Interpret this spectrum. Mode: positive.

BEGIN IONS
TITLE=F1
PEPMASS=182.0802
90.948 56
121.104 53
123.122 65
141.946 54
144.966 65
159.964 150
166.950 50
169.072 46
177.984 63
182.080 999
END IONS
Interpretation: Composition C7H13NNaO3+; not identified further. Another ion of the same compound would help confirm this. Retention 0.8 min.

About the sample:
Source: Homo sapiens
Instrument: maXis
Preparation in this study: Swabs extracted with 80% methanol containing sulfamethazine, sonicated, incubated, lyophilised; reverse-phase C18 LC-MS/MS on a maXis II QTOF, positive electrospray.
Clinical group: deceased
Treatment: decomposition of donor body outdoors
Material: skin swab
Method: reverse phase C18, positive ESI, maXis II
Extract: 80% methanol
Data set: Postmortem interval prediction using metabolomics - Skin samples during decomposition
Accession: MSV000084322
